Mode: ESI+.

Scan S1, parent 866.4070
701.8935 (rel. int. 71) / 661.2972 (rel. int. 77) / 473.3416 (rel. int. 71) / 285.1570 (rel. int. 72) "C13H17N8+" / 195.1136 (rel. int. 87) "C10H15N2O2+" / 186.9207 (rel. int. 78) / 159.0917 (rel. int. 245) "C10H11N2+" / 147.1130 (rel. int. 70) "C6H15N2O2+" / 136.0754 (rel. int. 132) "C8H10NO+" / 129.1021 (rel. int. 291) "C6H13N2O+" / 120.0808 (rel. int. 1000) "C8H10N+" / 110.0714 (rel. int. 107) "C5H8N3+" / 102.0547 (rel. int. 71) "C4H8NO2+" / 86.0966 (rel. int. 652) "C5H12N+" / 84.0809 (rel. int. 326) "C5H10N+" / 84.0445 (rel. int. 75) "C4H6NO+" / 72.0810 (rel. int. 256) "C4H10N+" / 70.0653 (rel. int. 685) "C4H8N+"
ID: Best ion formula, uncertain: C41H56N9O12+. This scan alone may not settle the call. (p = 0.73). Eluted at 190 s.

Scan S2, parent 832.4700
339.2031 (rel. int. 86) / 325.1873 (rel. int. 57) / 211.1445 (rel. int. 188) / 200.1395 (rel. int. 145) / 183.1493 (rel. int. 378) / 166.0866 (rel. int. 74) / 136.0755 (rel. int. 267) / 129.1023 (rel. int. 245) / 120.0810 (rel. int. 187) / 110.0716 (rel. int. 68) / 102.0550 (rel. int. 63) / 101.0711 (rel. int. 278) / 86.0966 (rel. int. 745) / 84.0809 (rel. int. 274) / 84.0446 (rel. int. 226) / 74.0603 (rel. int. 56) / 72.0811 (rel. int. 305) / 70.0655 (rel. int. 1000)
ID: Small ions: 166.0866 C9H12NO2+, 136.0755 C8H10NO+, 129.1023 C6H13N2O+, 120.0810 C8H10N+, 110.0716 C5H8N3+, 102.0550 C4H8NO2+, 101.0711 C4H9N2O+, 86.0966 C5H12N+, 84.0809 C5H10N+, 84.0446 C4H6NO+, 74.0603 C3H8NO+, 72.0811 C4H10N+, 70.0655 C4H8N+. Often a marker: 136.0755 (tyrosine immonium), 120.0810 (phenylalanine immonium), 86.0966 (leucine or isoleucine immonium); isomers are possible. Eluted at 204 s.

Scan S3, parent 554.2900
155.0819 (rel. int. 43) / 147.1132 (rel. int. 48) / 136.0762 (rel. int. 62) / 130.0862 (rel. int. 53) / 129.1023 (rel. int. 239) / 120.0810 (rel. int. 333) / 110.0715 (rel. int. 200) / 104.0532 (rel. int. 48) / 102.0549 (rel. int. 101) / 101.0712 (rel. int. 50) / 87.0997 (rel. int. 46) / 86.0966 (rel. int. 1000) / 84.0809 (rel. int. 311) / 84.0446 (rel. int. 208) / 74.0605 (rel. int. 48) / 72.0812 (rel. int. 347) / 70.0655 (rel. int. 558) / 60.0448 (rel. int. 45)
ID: Small ions: 136.0762 C8H10NO+, 130.0862 C6H12NO2+, 129.1023 C6H13N2O+, 120.0810 C8H10N+, 110.0715 C5H8N3+, 102.0549 C4H8NO2+, 86.0966 C5H12N+, 84.0809 C5H10N+, 84.0446 C4H6NO+, 72.0812 C4H10N+, 70.0655 C4H8N+. Often a marker: 120.0810 (phenylalanine immonium), 110.0715 (histidine immonium), 86.0966 (leucine or isoleucine immonium); isomers are possible. Eluted at 207 s.

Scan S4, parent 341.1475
341.1482 (rel. int. 1000) "C17H22N2NaO4+ (precursor)" / 331.3814 (rel. int. 29) / 217.0713 (rel. int. 790) "C10H12NNaO3+•" / 147.0659 (rel. int. 32) "C6H11O4+ (loss of C11H11N2Na)" / 116.8520 (rel. int. 29) / 98.9480 (rel. int. 26) / 91.9255 (rel. int. 58) / 86.0967 (rel. int. 53) "C5H12N+" / 70.0654 (rel. int. 50) "C4H8N+"
ID: Best ion formula, uncertain: C17H22N2NaO4+. This scan alone may not settle the call. (p = 0.66). Eluted at 215 s.

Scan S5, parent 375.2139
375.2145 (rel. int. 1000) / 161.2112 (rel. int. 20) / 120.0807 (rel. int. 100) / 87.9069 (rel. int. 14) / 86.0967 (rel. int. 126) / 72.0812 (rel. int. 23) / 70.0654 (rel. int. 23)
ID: Small ions: 120.0807 C8H10N+, 86.0967 C5H12N+, 72.0812 C4H10N+, 70.0654 C4H8N+. Often a marker: 120.0807 (phenylalanine immonium), 86.0967 (leucine or isoleucine immonium), 70.0654 (proline immonium); isomers are possible. Eluted at 230 s.

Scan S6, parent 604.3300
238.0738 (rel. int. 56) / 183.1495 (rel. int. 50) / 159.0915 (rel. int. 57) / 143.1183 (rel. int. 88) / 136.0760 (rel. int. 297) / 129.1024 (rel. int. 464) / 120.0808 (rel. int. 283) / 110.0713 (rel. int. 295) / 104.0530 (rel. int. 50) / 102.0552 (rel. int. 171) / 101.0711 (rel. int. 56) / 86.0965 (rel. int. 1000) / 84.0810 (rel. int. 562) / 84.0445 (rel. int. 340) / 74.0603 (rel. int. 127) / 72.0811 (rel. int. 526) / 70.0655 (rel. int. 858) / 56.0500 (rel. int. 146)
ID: Small ions: 159.0915 C10H11N2+, 143.1183 C7H15N2O+, 136.0760 C8H10NO+, 129.1024 C6H13N2O+, 120.0808 C8H10N+, 110.0713 C5H8N3+, 102.0552 C4H8NO2+, 101.0711 C4H9N2O+, 86.0965 C5H12N+, 84.0810 C5H10N+, 84.0445 C4H6NO+, 74.0603 C3H8NO+, 72.0811 C4H10N+, 70.0655 C4H8N+, 56.0500 C3H6N+. Often a marker: 136.0760 (tyrosine immonium), 120.0808 (phenylalanine immonium), 110.0713 (histidine immonium); isomers are possible. Eluted at 231 s.

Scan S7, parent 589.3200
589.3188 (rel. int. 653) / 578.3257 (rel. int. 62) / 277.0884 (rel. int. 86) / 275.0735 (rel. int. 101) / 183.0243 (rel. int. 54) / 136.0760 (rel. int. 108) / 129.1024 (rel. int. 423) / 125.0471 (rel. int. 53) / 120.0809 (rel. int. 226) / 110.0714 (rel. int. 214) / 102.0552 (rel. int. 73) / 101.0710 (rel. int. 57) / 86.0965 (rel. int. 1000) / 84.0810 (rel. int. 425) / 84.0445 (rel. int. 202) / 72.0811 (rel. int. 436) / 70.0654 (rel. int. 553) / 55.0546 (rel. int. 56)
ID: Small ions: 136.0760 C8H10NO+, 129.1024 C6H13N2O+, 120.0809 C8H10N+, 110.0714 C5H8N3+, 102.0552 C4H8NO2+, 101.0710 C4H9N2O+, 86.0965 C5H12N+, 84.0810 C5H10N+, 84.0445 C4H6NO+, 72.0811 C4H10N+, 70.0654 C4H8N+, 55.0546 C4H7+. Often a marker: 120.0809 (phenylalanine immonium), 110.0714 (histidine immonium), 86.0965 (leucine or isoleucine immonium); isomers are possible. Tentative formulas, best first: C25H45N6O10+, score 0.10. Eluted at 238 s.

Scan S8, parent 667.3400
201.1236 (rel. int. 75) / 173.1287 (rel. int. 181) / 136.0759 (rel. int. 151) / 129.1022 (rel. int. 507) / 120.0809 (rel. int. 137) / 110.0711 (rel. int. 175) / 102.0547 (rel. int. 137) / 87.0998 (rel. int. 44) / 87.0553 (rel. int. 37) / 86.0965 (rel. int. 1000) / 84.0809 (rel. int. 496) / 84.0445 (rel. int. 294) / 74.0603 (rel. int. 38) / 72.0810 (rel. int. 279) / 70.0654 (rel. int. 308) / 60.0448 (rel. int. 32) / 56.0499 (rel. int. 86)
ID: Small ions: 173.1287 C8H17N2O2+, 136.0759 C8H10NO+, 129.1022 C6H13N2O+, 120.0809 C8H10N+, 110.0711 C5H8N3+, 102.0547 C4H8NO2+, 86.0965 C5H12N+, 84.0809 C5H10N+, 84.0445 C4H6NO+, 72.0810 C4H10N+, 70.0654 C4H8N+, 56.0499 C3H6N+. Often a marker: 136.0759 (tyrosine immonium), 110.0711 (histidine immonium), 86.0965 (leucine or isoleucine immonium); isomers are possible. Eluted at 243 s.

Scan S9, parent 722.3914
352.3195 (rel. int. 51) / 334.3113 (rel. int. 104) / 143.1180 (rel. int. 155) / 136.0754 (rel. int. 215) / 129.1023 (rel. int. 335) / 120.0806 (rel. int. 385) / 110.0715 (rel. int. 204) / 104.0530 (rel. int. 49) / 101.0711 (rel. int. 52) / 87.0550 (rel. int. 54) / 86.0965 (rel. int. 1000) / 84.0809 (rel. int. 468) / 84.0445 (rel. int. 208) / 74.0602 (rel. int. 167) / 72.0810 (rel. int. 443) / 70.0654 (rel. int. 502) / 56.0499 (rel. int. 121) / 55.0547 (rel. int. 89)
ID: Small ions: 143.1180 C7H15N2O+, 136.0754 C8H10NO+, 129.1023 C6H13N2O+, 120.0806 C8H10N+, 110.0715 C5H8N3+, 101.0711 C4H9N2O+, 87.0550 C3H7N2O+, 86.0965 C5H12N+, 84.0809 C5H10N+, 84.0445 C4H6NO+, 74.0602 C3H8NO+, 72.0810 C4H10N+, 70.0654 C4H8N+, 56.0499 C3H6N+, 55.0547 C4H7+. Often a marker: 136.0754 (tyrosine immonium), 120.0806 (phenylalanine immonium), 110.0715 (histidine immonium); isomers are possible. Eluted at 243 s.

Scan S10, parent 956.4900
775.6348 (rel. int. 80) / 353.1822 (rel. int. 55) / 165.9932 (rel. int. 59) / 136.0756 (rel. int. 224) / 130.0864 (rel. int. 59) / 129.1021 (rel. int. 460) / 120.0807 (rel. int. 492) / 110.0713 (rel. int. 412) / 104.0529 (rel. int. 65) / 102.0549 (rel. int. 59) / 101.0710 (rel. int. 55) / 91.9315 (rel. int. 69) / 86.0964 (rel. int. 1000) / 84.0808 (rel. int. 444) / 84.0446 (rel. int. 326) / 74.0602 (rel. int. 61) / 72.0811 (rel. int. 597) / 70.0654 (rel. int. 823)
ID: Small ions: 136.0756 C8H10NO+, 130.0864 C6H12NO2+, 129.1021 C6H13N2O+, 120.0807 C8H10N+, 110.0713 C5H8N3+, 102.0549 C4H8NO2+, 101.0710 C4H9N2O+, 86.0964 C5H12N+, 84.0808 C5H10N+, 84.0446 C4H6NO+, 74.0602 C3H8NO+, 72.0811 C4H10N+, 70.0654 C4H8N+. Often a marker: 136.0756 (tyrosine immonium), 120.0807 (phenylalanine immonium), 110.0713 (histidine immonium); isomers are possible. Eluted at 245 s.

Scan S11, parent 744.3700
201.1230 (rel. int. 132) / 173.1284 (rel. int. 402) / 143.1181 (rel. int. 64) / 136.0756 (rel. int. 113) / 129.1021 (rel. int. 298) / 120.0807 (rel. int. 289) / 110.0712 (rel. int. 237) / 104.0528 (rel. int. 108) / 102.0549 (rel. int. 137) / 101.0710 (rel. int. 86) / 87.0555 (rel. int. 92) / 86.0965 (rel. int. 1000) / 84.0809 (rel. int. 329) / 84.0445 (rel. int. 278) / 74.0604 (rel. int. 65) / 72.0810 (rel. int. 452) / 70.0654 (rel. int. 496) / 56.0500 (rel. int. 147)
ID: Small ions: 173.1284 C8H17N2O2+, 143.1181 C7H15N2O+, 136.0756 C8H10NO+, 129.1021 C6H13N2O+, 120.0807 C8H10N+, 110.0712 C5H8N3+, 102.0549 C4H8NO2+, 101.0710 C4H9N2O+, 87.0555 C3H7N2O+, 86.0965 C5H12N+, 84.0809 C5H10N+, 84.0445 C4H6NO+, 74.0604 C3H8NO+, 72.0810 C4H10N+, 70.0654 C4H8N+, 56.0500 C3H6N+. Often a marker: 120.0807 (phenylalanine immonium), 110.0712 (histidine immonium), 86.0965 (leucine or isoleucine immonium); isomers are possible. Tentative formulas, best first: C38H54N3O12+, score 0.18. Eluted at 248 s.

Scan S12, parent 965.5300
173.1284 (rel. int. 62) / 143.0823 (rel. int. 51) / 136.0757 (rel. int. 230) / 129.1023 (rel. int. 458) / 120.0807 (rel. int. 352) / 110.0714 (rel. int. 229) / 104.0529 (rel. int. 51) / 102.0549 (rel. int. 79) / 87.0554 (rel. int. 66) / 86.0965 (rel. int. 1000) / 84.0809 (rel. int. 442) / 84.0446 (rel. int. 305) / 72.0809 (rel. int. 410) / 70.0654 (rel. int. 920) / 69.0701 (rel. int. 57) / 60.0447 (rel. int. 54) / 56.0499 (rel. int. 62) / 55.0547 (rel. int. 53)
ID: Small ions: 173.1284 C8H17N2O2+, 136.0757 C8H10NO+, 129.1023 C6H13N2O+, 120.0807 C8H10N+, 110.0714 C5H8N3+, 102.0549 C4H8NO2+, 87.0554 C3H7N2O+, 86.0965 C5H12N+, 84.0809 C5H10N+, 84.0446 C4H6NO+, 72.0809 C4H10N+, 70.0654 C4H8N+, 69.0701 C5H9+, 60.0447 C2H6NO+, 56.0499 C3H6N+, 55.0547 C4H7+. Often a marker: 136.0757 (tyrosine immonium), 120.0807 (phenylalanine immonium), 110.0714 (histidine immonium); isomers are possible. Eluted at 250 s.

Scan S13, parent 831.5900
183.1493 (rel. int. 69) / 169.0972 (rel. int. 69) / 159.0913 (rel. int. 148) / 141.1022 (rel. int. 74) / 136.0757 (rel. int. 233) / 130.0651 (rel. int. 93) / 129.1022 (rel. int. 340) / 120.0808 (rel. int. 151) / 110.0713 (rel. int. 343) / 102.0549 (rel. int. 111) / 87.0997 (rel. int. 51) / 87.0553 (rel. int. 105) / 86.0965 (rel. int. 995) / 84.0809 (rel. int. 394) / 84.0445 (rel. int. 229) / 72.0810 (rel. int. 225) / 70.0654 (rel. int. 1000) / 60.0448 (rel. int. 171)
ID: Small ions: 169.0972 C8H13N2O2+, 159.0913 C10H11N2+, 141.1022 C7H13N2O+, 136.0757 C8H10NO+, 130.0651 C9H8N+, 129.1022 C6H13N2O+, 120.0808 C8H10N+, 110.0713 C5H8N3+, 102.0549 C4H8NO2+, 87.0553 C3H7N2O+, 86.0965 C5H12N+, 84.0809 C5H10N+, 84.0445 C4H6NO+, 72.0810 C4H10N+, 70.0654 C4H8N+, 60.0448 C2H6NO+. Often a marker: 136.0757 (tyrosine immonium), 120.0808 (phenylalanine immonium), 110.0713 (histidine immonium); isomers are possible. Eluted at 269 s.

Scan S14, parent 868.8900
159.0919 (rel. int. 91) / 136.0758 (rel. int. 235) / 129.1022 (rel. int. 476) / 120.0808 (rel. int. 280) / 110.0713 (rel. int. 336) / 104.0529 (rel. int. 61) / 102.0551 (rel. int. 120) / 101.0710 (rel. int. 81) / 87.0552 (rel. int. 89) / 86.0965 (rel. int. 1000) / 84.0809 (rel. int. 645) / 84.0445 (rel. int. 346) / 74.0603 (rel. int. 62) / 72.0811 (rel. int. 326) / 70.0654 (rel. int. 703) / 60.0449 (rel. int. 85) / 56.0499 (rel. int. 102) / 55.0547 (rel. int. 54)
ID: Small ions: 159.0919 C10H11N2+, 136.0758 C8H10NO+, 129.1022 C6H13N2O+, 120.0808 C8H10N+, 110.0713 C5H8N3+, 102.0551 C4H8NO2+, 101.0710 C4H9N2O+, 87.0552 C3H7N2O+, 86.0965 C5H12N+, 84.0809 C5H10N+, 84.0445 C4H6NO+, 74.0603 C3H8NO+, 72.0811 C4H10N+, 70.0654 C4H8N+, 60.0449 C2H6NO+, 56.0499 C3H6N+, 55.0547 C4H7+. Often a marker: 136.0758 (tyrosine immonium), 120.0808 (phenylalanine immonium), 110.0713 (histidine immonium); isomers are possible. Eluted at 274 s.

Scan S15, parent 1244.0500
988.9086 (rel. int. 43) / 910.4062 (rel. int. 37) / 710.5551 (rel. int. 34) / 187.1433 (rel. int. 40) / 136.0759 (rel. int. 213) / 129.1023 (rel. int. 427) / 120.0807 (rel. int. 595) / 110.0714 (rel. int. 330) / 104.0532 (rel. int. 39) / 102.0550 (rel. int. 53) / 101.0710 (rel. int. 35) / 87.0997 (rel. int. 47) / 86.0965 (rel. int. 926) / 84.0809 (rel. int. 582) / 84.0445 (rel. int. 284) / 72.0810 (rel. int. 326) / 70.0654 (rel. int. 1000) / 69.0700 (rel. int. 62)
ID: Small ions: 136.0759 C8H10NO+, 129.1023 C6H13N2O+, 120.0807 C8H10N+, 110.0714 C5H8N3+, 102.0550 C4H8NO2+, 86.0965 C5H12N+, 84.0809 C5H10N+, 84.0445 C4H6NO+, 72.0810 C4H10N+, 70.0654 C4H8N+, 69.0700 C5H9+. Often a marker: 136.0759 (tyrosine immonium), 120.0807 (phenylalanine immonium), 110.0714 (histidine immonium); isomers are possible. Eluted at 283 s.

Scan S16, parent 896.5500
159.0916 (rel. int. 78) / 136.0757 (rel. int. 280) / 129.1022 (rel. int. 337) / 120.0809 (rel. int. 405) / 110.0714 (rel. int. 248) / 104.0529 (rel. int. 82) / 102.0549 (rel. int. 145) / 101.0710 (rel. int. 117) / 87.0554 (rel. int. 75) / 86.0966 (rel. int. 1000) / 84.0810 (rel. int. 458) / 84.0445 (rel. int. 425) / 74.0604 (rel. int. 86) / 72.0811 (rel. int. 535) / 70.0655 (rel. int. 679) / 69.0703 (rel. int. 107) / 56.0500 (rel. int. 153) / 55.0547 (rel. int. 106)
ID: Small ions: 159.0916 C10H11N2+, 136.0757 C8H10NO+, 129.1022 C6H13N2O+, 120.0809 C8H10N+, 110.0714 C5H8N3+, 102.0549 C4H8NO2+, 101.0710 C4H9N2O+, 87.0554 C3H7N2O+, 86.0966 C5H12N+, 84.0810 C5H10N+, 84.0445 C4H6NO+, 74.0604 C3H8NO+, 72.0811 C4H10N+, 70.0655 C4H8N+, 69.0703 C5H9+, 56.0500 C3H6N+, 55.0547 C4H7+. Often a marker: 136.0757 (tyrosine immonium), 120.0809 (phenylalanine immonium), 110.0714 (histidine immonium); isomers are possible. Eluted at 302 s.

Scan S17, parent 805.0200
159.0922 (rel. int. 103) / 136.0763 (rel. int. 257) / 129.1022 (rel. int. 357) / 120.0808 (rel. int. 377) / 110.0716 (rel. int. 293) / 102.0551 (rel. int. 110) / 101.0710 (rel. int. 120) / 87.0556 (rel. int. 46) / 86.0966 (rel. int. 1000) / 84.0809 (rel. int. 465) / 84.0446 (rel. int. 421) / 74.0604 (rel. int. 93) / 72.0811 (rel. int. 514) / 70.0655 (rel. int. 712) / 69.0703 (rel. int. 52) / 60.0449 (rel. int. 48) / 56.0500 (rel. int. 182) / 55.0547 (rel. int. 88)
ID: Small ions: 159.0922 C10H11N2+, 136.0763 C8H10NO+, 129.1022 C6H13N2O+, 120.0808 C8H10N+, 110.0716 C5H8N3+, 102.0551 C4H8NO2+, 101.0710 C4H9N2O+, 86.0966 C5H12N+, 84.0809 C5H10N+, 84.0446 C4H6NO+, 74.0604 C3H8NO+, 72.0811 C4H10N+, 70.0655 C4H8N+, 69.0703 C5H9+, 56.0500 C3H6N+, 55.0547 C4H7+. Often a marker: 136.0763 (tyrosine immonium), 120.0808 (phenylalanine immonium), 110.0716 (histidine immonium); isomers are possible. Eluted at 305 s.

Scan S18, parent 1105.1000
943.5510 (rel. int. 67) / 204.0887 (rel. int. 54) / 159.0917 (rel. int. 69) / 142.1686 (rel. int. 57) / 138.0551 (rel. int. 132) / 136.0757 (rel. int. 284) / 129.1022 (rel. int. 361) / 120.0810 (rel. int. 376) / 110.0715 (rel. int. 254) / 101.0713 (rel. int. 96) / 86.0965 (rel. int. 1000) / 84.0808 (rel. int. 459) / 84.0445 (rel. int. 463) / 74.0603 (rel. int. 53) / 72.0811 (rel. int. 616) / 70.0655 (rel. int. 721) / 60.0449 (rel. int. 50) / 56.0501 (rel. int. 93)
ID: Small ions: 159.0917 C10H11N2+, 138.0551 C7H8NO2+, 136.0757 C8H10NO+, 129.1022 C6H13N2O+, 120.0810 C8H10N+, 110.0715 C5H8N3+, 101.0713 C4H9N2O+, 86.0965 C5H12N+, 84.0808 C5H10N+, 84.0445 C4H6NO+, 74.0603 C3H8NO+, 72.0811 C4H10N+, 70.0655 C4H8N+, 60.0449 C2H6NO+. Often a marker: 136.0757 (tyrosine immonium), 120.0810 (phenylalanine immonium), 110.0715 (histidine immonium); isomers are possible. Eluted at 314 s.

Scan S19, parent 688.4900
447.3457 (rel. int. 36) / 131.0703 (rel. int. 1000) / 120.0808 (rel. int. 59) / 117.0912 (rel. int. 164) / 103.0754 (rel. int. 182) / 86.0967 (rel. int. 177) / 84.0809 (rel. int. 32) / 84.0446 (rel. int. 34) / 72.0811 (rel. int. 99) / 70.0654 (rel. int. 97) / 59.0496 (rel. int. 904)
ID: Tentative formulas, best first: C37H71NO8P+, score 0.74. Top candidate: [M+H]+ of C37H70NO8P. If C37H71NO8P+: fragments: 131.0703 C6H11O3+, 120.0808 C8H10N+, 117.0912 C6H13O2+, 103.0754 C5H11O2+, 86.0967 C5H12N+, 72.0811 C4H10N+, 70.0654 C4H8N+, 59.0496 C3H7O+. Eluted at 328 s.

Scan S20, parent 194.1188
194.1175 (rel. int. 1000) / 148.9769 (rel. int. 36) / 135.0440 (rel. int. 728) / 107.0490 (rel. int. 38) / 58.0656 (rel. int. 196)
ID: Small ions: 107.0490 C7H7O+, 58.0656 C3H8N+. Eluted at 346 s.

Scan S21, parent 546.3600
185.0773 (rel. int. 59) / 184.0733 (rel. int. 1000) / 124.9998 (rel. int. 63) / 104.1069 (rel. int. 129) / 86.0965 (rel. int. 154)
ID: Small ions: 104.1069 C5H14NO+, 86.0965 C5H12N+. Eluted at 364 s.

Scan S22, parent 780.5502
721.4792 (rel. int. 41) "C39H71NaO8P+ (loss of C3H9N)" / 597.4856 (rel. int. 203) / 575.5070 (rel. int. 41) / 520.2665 (rel. int. 34) / 319.1940 (rel. int. 30) / 146.9818 (rel. int. 1000) "C2H5NaO4P+" / 109.1013 (rel. int. 46) "C8H13+" / 95.0858 (rel. int. 63) "C7H11+" / 86.0965 (rel. int. 513) "C5H12N+" / 85.1012 (rel. int. 57) "C6H13+" / 81.0702 (rel. int. 61) "C6H9+" / 71.0859 (rel. int. 99) "C5H11+" / 67.0546 (rel. int. 37) / 57.0704 (rel. int. 62) "C4H9+"
ID: Likely formula C42H80NO8P ([M+Na]+, ion C42H80NNaO8P+). Likely class: Glycerophospholipids. (p = 0.86). Eluted at 499 s.

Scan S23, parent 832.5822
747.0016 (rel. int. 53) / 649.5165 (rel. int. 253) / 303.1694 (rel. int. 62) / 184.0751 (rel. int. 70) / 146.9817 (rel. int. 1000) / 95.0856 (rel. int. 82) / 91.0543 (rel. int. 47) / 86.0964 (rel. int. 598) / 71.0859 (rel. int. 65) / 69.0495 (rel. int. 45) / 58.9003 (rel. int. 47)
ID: Composition C48H83NO8P+; not identified further. This scan alone may not settle the call. Some main peaks are unassigned, so the spectrum may be mixed. Eluted at 500 s.

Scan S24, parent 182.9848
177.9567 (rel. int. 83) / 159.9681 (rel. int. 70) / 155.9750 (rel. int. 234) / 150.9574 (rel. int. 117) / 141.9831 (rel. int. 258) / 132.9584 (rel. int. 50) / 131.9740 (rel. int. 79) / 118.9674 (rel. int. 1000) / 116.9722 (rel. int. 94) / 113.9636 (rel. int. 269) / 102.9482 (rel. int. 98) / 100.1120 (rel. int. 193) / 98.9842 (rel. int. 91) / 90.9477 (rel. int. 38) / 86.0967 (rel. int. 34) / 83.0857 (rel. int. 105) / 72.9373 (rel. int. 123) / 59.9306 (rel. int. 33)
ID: Reads as inorganic or metal-containing ion. (p = 0.80). Eluted at 538 s.

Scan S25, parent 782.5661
599.5052 (rel. int. 138) "C39H67O4+ (loss of C3H15NNaO4P)" / 311.0428 (rel. int. 90) / 184.0739 (rel. int. 518) / 183.8541 (rel. int. 82) / 146.9818 (rel. int. 1000) "C2H5NaO4P+" / 90.9765 (rel. int. 143) / 86.0965 (rel. int. 450) "C5H12N+" / 81.0701 (rel. int. 113) "C6H9+" / 71.0178 (rel. int. 62) / 69.0703 (rel. int. 61) "C5H9+" / 65.9431 (rel. int. 61) / 53.8984 (rel. int. 55)
ID: Likely formula C42H82NO8P ([M+Na]+, ion C42H82NNaO8P+). (p = 0.71). Eluted at 706 s.

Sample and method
Organism: Mus musculus
Instrument: Q Exactive
Material: caecum
Extract: methanol-water (1:1)
Method: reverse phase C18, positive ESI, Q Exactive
Dataset: ABX 3D Mouse Plates 1-16
